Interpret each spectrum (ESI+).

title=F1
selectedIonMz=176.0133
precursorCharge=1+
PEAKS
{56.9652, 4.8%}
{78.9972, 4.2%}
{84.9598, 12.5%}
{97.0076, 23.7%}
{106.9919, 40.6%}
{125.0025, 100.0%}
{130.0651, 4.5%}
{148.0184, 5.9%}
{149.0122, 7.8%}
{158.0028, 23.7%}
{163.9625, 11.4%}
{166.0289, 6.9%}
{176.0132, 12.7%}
Probably not a sample metabolite as such: calcium adduct ion, CaC6H6N3O+. RT 2.7 min.

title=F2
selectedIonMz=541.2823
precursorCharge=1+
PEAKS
{523.2722, 49.7%} "C22H44NaO12+"
{524.2738, 6.7%}
{541.2829, 100.0%} "precursor"
Tentative composition C22H46NaO13+. This scan alone may not settle the call. RT 2.8 min.
Chance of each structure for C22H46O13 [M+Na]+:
  OCCOCCOCCOCCOCCOCCOCCOCCOCCOCCOCC(O)O (in silico), p=7%
  OCCOCCOCCOCCOCCOCCOCCOCCOCCOCCOCCOO (in silico), p=5%
  none of these, p=88%

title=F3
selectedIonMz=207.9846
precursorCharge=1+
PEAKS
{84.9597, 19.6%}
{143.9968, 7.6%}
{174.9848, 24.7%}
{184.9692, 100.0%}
Reads as inorganic or metal-containing ion. RT 2.7 min.

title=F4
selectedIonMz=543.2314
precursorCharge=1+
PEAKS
{163.0277, 13.2%}
{189.0433, 13.1%} "C11H6N2Na+"
{207.0539, 25.0%}
{233.0695, 44.0%}
{251.0800, 20.5%} "C13H12N2NaO2+"
{259.0849, 4.5%} "C15H12N2NaO+"
{277.0953, 36.1%} "C15H14N2NaO2+"
{303.1107, 9.9%} "C17H16N2NaO2+"
{321.1219, 9.0%} "C17H18N2NaO3+"
{365.1483, 4.6%} "C19H22N2NaO4+"
{453.2005, 8.9%}
{497.2267, 100.0%} "C25H34N2NaO7+"
{498.2301, 8.6%}
Tentative composition C26H36N2NaO9+. This ion alone may not settle the call. RT 2.7 min.

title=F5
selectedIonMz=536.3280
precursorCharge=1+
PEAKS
{73.0286, 5.7%} "C3H5O2+"
{87.0441, 100.0%} "C4H7O2+"
{89.0597, 37.1%} "C4H9O2+"
{95.0490, 4.3%} "C6H7O+"
{113.0597, 19.5%} "C6H9O2+"
{131.0702, 10.5%} "C6H11O3+"
{133.0858, 18.0%}
{175.0963, 4.0%} "C8H15O4+"
{177.1121, 4.7%} "C8H17O4+"
Likely formula C22H46O13 ([M+NH4]+, ion C22H50NO13+). RT 2.7 min.

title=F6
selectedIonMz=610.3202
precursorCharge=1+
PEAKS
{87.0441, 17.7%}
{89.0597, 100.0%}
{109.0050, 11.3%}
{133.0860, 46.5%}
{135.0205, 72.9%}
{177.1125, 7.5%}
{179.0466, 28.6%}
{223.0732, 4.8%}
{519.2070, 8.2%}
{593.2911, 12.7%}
By mass alone: 89.0597 C4H9O2+, 87.0441 C4H7O2+. No confident formula. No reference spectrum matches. RT 2.7 min.

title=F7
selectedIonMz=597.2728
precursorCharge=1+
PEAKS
{87.0440, 5.2%} "C4H7O2+"
{89.0596, 17.0%} "C4H9O2+"
{111.0415, 4.7%} "C4H8NaO2+"
{133.0857, 11.6%}
{171.0629, 4.2%} "C6H12NaO4+"
{199.0937, 5.3%} "C8H16NaO4+"
{215.0901, 8.5%}
{243.1201, 4.8%} "C10H20NaO5+"
{509.2904, 5.7%}
{525.2880, 63.4%} "C22H46NaO12+"
{526.2925, 5.2%}
{534.2864, 20.5%}
{535.2876, 10.8%}
{537.2543, 16.9%} "C24H41O13+"
{553.2827, 100.0%} "C23H46NaO13+"
{554.2860, 13.7%}
{597.2728, 15.2%} "precursor"
Likely formula C24H46O15 ([M+Na]+, ion C24H46NaO15+). This ion alone may not settle the call. RT 2.7 min.

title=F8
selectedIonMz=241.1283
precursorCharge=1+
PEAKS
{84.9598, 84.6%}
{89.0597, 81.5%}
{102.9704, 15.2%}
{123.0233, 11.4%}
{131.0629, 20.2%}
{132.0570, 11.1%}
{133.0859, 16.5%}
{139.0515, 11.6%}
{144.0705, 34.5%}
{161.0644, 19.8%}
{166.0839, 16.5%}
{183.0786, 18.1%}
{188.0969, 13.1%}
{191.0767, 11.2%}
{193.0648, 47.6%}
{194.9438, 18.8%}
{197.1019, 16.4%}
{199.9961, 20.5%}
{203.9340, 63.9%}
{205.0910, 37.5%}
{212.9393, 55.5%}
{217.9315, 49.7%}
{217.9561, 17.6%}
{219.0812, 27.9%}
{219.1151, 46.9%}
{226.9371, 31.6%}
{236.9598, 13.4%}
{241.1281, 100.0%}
By mass alone: 89.0597 C4H9O2+. No confident formula. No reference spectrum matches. RT 2.8 min.

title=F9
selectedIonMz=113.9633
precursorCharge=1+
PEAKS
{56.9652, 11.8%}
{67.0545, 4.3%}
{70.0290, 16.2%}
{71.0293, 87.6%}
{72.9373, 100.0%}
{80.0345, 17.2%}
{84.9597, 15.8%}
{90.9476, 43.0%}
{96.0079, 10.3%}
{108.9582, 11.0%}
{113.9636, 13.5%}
Probably not a sample metabolite as such: iron adduct ion, FeC2H4NO+. This scan alone may not settle the call. RT 2.7 min.

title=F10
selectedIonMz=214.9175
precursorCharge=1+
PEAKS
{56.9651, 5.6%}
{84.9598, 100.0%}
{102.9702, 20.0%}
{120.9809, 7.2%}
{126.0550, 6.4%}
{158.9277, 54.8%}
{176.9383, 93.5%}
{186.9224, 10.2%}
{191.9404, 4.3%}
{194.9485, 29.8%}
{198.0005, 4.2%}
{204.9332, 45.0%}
Reads as inorganic or metal-containing ion. RT 2.7 min.

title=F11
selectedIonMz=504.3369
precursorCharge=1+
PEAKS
{87.0441, 7.5%} "C4H7O2+"
{89.0597, 100.0%} "C4H9O2+"
{133.0859, 70.5%}
{177.1121, 21.4%} "C8H17O4+"
{459.2801, 10.4%} "C20H43O11+"
[M+NH4]+ of C22H46O11; best candidate, uncertain: CCOCCOCCOCCOCCOCCOCCOCCOCCOCCOCCO. Class: Organooxygen compounds. RT 2.7 min.
Chance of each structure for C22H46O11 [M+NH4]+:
  CCOCCOCCOCCOCCOCCOCCOCCOCCOCCOCCO, p=64%
  OCCOCCOCCOCCOCCCCOCCOCCOCCOCCOCCO, p=3%
  none of these, p=33%

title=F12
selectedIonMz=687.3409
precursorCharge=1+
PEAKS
{87.0440, 2.4%} "C4H7O2+"
{89.0597, 6.5%} "C4H9O2+"
{113.0597, 4.7%} "C6H9O2+"
{133.0857, 4.8%}
{511.2744, 1.6%} "C23H43O12+"
{525.2881, 32.9%} "C22H46NaO12+"
{526.2913, 2.7%}
{572.0690, 1.4%}
{572.5571, 1.4%}
{687.3419, 100.0%} "precursor"
Likely formula C28H56O17 ([M+Na]+, ion C28H56NaO17+). RT 2.7 min.
Chance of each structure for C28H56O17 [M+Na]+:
  OCCOCCOCCOCCOCCOCCOCCOCCOCCOCCOCCOC1OC(CO)C(O)C(O)C1O (in silico), p=18%
  none of these, p=82%

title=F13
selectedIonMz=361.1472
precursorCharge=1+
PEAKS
{86.0964, 0.9%}
{87.0439, 1.2%} "C4H7O2+"
{89.0595, 0.9%} "C4H9O2+"
{275.1097, 21.6%} "C10H20NaO7+"
{276.1133, 0.9%}
{303.1408, 11.4%} "C12H24NaO7+"
{314.8807, 1.0%}
{319.1364, 8.8%} "C12H24NaO8+"
{320.8996, 2.4%}
{338.9106, 2.6%}
{361.1469, 100.0%} "precursor"
[M+Na]+ of C14H26O9; best candidate, uncertain: CC(=O)OCCOCCOCCOCCOCCOCC(=O)O. RT 2.7 min.
Chance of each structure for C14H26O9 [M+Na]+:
  CC(=O)OCCOCCOCCOCCOCCOCC(=O)O, p=52%
  none of these, p=48%

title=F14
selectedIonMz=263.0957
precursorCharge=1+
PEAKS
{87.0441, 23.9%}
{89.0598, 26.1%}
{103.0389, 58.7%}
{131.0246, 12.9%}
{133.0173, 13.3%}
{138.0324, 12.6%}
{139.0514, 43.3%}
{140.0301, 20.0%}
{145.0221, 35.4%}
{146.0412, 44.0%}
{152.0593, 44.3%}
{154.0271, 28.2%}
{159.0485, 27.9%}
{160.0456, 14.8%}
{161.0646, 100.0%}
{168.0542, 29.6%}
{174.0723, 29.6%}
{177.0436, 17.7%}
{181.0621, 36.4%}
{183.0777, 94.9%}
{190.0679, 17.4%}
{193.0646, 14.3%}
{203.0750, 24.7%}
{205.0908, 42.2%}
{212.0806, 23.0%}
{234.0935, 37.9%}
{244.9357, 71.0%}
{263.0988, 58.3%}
Precursor loses C2H4O2 to 203.0750. By mass alone: 103.0389 C4H7O3+, 89.0598 C4H9O2+, 87.0441 C4H7O2+. No confident formula. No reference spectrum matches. RT 2.8 min.

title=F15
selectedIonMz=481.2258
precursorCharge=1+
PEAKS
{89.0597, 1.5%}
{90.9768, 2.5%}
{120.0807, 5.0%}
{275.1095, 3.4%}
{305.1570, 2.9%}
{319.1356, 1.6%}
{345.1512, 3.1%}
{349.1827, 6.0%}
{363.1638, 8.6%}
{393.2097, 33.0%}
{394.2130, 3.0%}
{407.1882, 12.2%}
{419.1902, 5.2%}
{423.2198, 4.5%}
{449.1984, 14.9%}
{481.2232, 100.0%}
Precursor loses C5H8O4 to 349.1827. By mass alone: 120.0807 C8H10N+. No confident formula. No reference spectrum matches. RT 2.7 min.

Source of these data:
Species: Homo sapiens
MS platform: Q Exactive
Study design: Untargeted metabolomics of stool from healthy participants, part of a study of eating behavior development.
Clinical group: healthy
Material: stool
Extract: ethanol-water (9:1)
Method: C18 RP-UHPLC, Q Exactive, positive mode
Title: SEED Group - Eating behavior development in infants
